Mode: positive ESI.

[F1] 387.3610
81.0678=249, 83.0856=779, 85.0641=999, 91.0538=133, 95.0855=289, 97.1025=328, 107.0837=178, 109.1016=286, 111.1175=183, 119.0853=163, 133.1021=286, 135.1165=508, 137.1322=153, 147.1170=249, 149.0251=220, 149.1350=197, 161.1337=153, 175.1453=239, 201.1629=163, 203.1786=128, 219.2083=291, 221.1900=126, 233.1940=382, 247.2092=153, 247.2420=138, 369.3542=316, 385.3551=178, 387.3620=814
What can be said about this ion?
Ion formula probably C27H47O+. Estimated probability 0.82. Observed at 439 s.
Annotated peaks: 83.0856 C6H11+ | 85.0641 C5H9O+ | 91.0538 C7H7+ | 95.0855 C7H11+ | 109.1016 C8H13+ | 111.1175 C8H15+ | 119.0853 C9H11+ | 133.1021 C10H13+ | 135.1165 C10H15+ | 137.1322 C10H17+ | 147.1170 C11H15+ | 201.1629 C15H21+ | 203.1786 C15H23+ | 221.1900 C15H25O+ | 247.2420 C18H31+ | 387.3620 C27H47O+ precursor
Ranked candidates for C27H46O [M+H]+: CC(C)CCCC(C)C1CCC2C3CC(O)C45CC4CCC5(C)C3CCC12C, p=0.05 | Cholestan-3-One, CC(C)CCCC(C)C1CCC2C3CCC4CC(=O)CCC4(C)C3CCC12C, p=0.04 | Allocholesterol, CC(C)CCCC(C)C1CCC2C3CCC4=CC(O)CCC4(C)C3CCC12C, p=0.04 | CC(CCC(C)(C)C)C1CCC2C3CC=C4CC(O)CCC4(C)C3CCC12C, p=0.03 | something else, p=0.84

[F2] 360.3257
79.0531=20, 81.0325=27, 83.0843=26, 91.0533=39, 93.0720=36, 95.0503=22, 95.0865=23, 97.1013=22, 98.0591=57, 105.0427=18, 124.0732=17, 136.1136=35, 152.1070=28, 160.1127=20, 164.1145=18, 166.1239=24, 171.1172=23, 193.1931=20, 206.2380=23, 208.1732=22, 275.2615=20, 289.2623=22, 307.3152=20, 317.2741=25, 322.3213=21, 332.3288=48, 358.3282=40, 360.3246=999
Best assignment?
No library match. Formula: undetermined. Fragments with one fitting formula: 160.1127 C11H14N+, 152.1070 C9H14NO+, 97.1013 C7H13+. Observed at 441 s.

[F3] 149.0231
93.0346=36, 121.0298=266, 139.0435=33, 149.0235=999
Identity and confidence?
Ion formula C8H5O3+; adduct and structure open. Observed at 442 s.

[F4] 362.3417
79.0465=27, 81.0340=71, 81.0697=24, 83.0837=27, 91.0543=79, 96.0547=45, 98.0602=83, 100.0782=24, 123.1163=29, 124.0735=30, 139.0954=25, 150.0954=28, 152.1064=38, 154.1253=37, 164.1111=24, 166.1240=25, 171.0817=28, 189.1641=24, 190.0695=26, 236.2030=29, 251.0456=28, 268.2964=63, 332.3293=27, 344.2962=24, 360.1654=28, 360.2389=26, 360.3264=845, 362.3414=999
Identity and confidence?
Ion formula C24H44NO+; adduct and structure open. Observed at 442 s.

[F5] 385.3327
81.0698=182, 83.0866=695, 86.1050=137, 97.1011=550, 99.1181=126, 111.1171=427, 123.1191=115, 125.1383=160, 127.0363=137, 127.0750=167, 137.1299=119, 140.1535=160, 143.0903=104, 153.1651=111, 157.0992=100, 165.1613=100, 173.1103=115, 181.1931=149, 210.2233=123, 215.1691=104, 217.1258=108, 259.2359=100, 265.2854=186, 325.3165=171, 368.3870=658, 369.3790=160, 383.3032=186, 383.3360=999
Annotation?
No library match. Formula: undetermined. Fragments with one fitting formula: 111.1171 C8H15+, 97.1011 C7H13+, 81.0698 C6H9+. Observed at 443 s.

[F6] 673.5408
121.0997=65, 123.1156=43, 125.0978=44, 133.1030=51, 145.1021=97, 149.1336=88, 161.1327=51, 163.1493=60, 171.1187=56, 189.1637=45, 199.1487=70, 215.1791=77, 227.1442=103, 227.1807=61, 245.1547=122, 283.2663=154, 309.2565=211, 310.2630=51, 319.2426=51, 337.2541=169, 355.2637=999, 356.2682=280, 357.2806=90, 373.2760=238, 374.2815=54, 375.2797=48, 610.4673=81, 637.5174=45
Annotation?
Ion C42H73O6+, likely [M+H]+ of C42H72O6; structure open. Class: Steroids and steroid derivatives. A better scan would help confirm this. Estimated probability 0.91. Observed at 444 s.
Annotated peaks: 145.1021 C11H13+ | 161.1327 C12H17+ | 189.1637 C14H21+ | 199.1487 C15H19+ | 215.1791 C16H23+ | 309.2565 C23H33+ | 319.2426 C24H31+ | 355.2637 C24H35O2+ | 637.5174 C42H69O4+
Ranked candidates for C42H72O6 [M+H]+: CCCCCCC(O)CCCCCCCCCCC(=O)OC1CCC2(C)C(CCC3C2CC(=O)C2(C)C(C(C)CCC(=O)O)CCC32)C1 (in silico), p=0.05 | CCCCCCCCC=CCCCCCCCC(=O)OC1CCC2(C)C(C1)CC(O)C1C2CC(O)C2(C)C(C(C)CCC(=O)O)CCC12, p=0.03 | CCCCCCC(O)CCCCCCCCCCC(=O)OC1CCC2(C)C(C1)C(=O)CC1C2CCC2(C)C(C(C)CCC(=O)O)CCC12 (in silico), p=0.03 | something else, p=0.89

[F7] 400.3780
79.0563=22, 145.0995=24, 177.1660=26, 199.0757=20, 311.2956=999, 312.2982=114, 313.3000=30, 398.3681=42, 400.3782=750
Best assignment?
Ion formula probably C24H50NO3+. A better scan would help confirm this. Estimated probability 0.88. Observed at 444 s.
Annotated peaks: 311.2956 C20H39O2+ | 400.3782 C24H50NO3+ precursor

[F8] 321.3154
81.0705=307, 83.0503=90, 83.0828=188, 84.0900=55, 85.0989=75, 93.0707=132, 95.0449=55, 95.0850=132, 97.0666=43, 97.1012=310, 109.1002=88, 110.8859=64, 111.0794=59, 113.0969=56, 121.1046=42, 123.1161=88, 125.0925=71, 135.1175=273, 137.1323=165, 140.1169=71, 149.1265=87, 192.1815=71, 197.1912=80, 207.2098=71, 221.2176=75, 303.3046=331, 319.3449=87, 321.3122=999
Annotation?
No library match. Candidate ion formulas, none certain: C22H41O+ (42% of fragment height). If C22H41O+: assigned ions: 303.3046 C22H39+, 207.2098 C15H27+, 137.1323 C10H17+, 135.1175 C10H15+, 123.1161 C9H15+, 113.0969 C7H13O+, 111.0794 C7H11O+, 97.1012 C7H13+, 95.0850 C7H11+, 93.0707 C7H9+, 81.0705 C6H9+. Precursor loses H2O to 303.3046. Observed at 446 s.

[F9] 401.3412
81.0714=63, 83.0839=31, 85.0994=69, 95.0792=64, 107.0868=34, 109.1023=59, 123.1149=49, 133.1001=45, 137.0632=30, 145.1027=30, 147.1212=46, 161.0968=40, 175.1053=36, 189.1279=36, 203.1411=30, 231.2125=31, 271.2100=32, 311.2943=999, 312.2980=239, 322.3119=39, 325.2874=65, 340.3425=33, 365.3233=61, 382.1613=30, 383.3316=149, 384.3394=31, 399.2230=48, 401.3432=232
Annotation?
Ion C27H45O2+, likely [M+H]+ of C27H44O2; structure open. Estimated probability 0.89. Observed at 446 s.
Annotated peaks: 161.0968 C11H13O+ | 311.2943 C20H39O2+ | 383.3316 C27H43O+ | 401.3432 C27H45O2+ precursor
Ranked candidates for C27H44O2 [M+H]+: alfacalcidol, C=C1C(=CC=C2CCCC3(C)C2CCC3C(C)CCCC(C)C)CC(O)CC1O, p=0.33 | cholesta-5,7-dien-3beta,24S-diol, CC(C)C(O)CCC(C)C1CCC2C3=CC=C4CC(O)CCC4(C)C3CCC21C, p=0.12 | cholesta-5,7-dien-3beta,25-diol, CC(CCCC(C)(C)O)C1CCC2C3=CC=C4CC(O)CCC4(C)C3CCC21C, p=0.07 | something else, p=0.48

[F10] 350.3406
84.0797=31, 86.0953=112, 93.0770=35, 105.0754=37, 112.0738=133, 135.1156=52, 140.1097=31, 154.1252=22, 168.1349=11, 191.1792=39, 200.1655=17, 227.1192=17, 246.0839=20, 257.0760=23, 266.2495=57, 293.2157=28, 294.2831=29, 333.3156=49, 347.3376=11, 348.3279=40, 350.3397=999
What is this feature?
Ion formula probably C23H44NO+. A better scan would help confirm this. Observed at 450 s.

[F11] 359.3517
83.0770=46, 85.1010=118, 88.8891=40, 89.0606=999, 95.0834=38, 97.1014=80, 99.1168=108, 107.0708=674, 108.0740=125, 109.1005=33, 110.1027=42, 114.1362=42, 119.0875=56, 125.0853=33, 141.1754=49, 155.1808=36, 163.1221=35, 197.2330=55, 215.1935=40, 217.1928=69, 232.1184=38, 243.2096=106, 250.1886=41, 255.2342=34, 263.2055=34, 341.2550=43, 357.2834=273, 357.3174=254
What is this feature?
Ion formula probably C22H47O3+. A better scan would help confirm this. Estimated probability 0.76. Observed at 452 s.
Annotated peaks: 85.1010 C6H13+ | 97.1014 C7H13+ | 99.1168 C7H15+ | 107.0708 C4H11O3+
Ranked candidates for C22H46O3 [M+H]+: 2-(2-octadecoxyethoxy)ethanol, CCCCCCCCCCCCCCCCCCOCCOCCO, p=0.11 | 2-methoxy-3-octadecoxypropan-1-ol, CCCCCCCCCCCCCCCCCCOCC(CO)OC, p=0.10 | 2-[2-(16-methylheptadecoxy)ethoxy]ethanol, CC(C)CCCCCCCCCCCCCCCOCCOCCO, p=0.06 | 1-methoxy-3-octadecoxypropan-2-ol, CCCCCCCCCCCCCCCCCCOCC(O)COC, p=0.06 | something else, p=0.67

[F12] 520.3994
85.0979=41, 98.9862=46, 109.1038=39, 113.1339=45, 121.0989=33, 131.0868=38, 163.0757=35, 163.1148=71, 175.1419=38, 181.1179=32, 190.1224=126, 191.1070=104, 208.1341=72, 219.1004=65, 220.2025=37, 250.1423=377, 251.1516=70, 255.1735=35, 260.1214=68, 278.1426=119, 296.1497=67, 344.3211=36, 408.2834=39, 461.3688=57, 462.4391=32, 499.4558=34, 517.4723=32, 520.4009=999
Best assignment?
Ion formula probably C31H54NO5+. Observed at 454 s.

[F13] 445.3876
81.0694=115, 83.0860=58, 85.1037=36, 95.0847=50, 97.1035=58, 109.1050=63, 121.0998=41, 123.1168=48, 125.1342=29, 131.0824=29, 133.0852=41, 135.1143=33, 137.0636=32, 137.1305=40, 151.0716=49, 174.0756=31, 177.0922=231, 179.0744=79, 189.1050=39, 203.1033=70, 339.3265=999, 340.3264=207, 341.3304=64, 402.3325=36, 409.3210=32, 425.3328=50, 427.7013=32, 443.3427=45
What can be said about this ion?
Ion formula probably C26H53O5+. Estimated probability 0.59. Observed at 455 s.
Annotated peaks: 81.0694 C6H9+ | 83.0860 C6H11+ | 95.0847 C7H11+ | 123.1168 C9H15+ | 339.3265 C22H43O2+
Ranked candidates for C26H52O5 [M+H]+: 2-[2-(2-hydroxyethoxy)ethoxy]ethyl icosanoate, CCCCCCCCCCCCCCCCCCCC(=O)OCCOCCOCCO, p=0.15 | 2-[2-(2-hydroxyethoxy)ethoxy]ethyl 2,2-dihexyloctanoate, CCCCCCC(CCCCCC)(CCCCCC)C(=O)OCCOCCOCCO, p=0.06 | something else, p=0.79

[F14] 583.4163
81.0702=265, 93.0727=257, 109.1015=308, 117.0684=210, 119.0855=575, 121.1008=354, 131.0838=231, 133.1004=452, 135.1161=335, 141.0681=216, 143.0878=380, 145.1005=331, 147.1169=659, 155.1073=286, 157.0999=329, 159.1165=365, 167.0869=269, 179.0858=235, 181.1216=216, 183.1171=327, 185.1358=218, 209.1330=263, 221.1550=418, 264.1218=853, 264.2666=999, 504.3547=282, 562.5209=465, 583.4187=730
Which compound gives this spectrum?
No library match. Formula: undetermined. Fragments with one fitting formula: 159.1165 C12H15+, 155.1073 C9H15O2+, 147.1169 C11H15+, 145.1005 C11H13+, 135.1161 C10H15+, 121.1008 C9H13+, 119.0855 C9H11+, 109.1015 C8H13+, 81.0702 C6H9+. Observed at 456 s.

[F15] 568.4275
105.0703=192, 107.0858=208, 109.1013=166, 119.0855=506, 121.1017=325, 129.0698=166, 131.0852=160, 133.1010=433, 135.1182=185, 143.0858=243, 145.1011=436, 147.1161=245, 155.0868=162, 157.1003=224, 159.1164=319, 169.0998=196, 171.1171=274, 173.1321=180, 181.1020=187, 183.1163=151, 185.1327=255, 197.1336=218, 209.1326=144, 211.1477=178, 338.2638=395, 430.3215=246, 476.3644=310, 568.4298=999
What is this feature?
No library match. Formula: undetermined. Fragments with one fitting formula: 173.1321 C13H17+, 171.1171 C13H15+, 159.1164 C12H15+, 145.1011 C11H13+, 143.0858 C11H11+, 133.1010 C10H13+, 131.0852 C10H11+, 129.0698 C10H9+, 121.1017 C9H13+, 119.0855 C9H11+, 109.1013 C8H13+, 107.0858 C8H11+, 105.0703 C8H9+. Observed at 456 s.

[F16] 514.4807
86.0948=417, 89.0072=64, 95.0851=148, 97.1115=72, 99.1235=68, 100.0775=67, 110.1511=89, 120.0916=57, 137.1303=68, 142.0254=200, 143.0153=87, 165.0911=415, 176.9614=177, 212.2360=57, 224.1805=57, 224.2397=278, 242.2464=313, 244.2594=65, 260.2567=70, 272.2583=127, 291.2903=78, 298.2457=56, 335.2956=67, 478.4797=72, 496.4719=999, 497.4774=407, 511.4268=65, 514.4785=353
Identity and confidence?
Ion C31H64NO4+, likely [M+H]+ of C31H63NO4; structure open. Observed at 461 s.

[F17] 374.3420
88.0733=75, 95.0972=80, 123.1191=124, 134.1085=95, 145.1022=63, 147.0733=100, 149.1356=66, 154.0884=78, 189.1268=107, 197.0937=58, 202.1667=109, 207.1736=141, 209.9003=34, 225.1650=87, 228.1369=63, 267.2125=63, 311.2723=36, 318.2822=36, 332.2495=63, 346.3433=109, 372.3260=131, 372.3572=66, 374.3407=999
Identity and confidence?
Ion formula probably C25H44NO+. Observed at 462 s.

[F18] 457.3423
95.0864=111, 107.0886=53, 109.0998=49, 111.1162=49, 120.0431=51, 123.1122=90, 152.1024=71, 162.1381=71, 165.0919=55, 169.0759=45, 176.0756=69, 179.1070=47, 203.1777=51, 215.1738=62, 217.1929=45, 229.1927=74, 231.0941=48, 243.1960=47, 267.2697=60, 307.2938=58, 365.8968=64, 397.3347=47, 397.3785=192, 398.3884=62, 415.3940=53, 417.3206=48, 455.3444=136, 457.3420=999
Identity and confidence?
Ion formula probably C24H51NaO4P+. This ion alone may not settle the call. Observed at 462 s.

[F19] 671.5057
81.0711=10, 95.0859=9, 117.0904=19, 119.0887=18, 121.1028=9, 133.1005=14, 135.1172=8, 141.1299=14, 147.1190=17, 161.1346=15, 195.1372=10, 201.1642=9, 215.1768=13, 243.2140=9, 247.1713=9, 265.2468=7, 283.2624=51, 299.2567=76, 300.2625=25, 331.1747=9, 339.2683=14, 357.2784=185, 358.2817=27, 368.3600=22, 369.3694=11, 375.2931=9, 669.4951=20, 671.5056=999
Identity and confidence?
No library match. Formula: undetermined. Fragments with one fitting formula: 133.1005 C10H13+, 95.0859 C7H11+. Observed at 464 s.

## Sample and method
Organism or sample type: Homo sapiens
Mass spectrometer: maXis
Preparation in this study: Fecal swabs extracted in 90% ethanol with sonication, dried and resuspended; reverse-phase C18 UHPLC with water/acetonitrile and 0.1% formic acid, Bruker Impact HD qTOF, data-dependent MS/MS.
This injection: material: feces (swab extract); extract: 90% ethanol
Data set: AMG 500 09202016
Keywords: Fecal, American Gut, Vegetarian, Carnivore
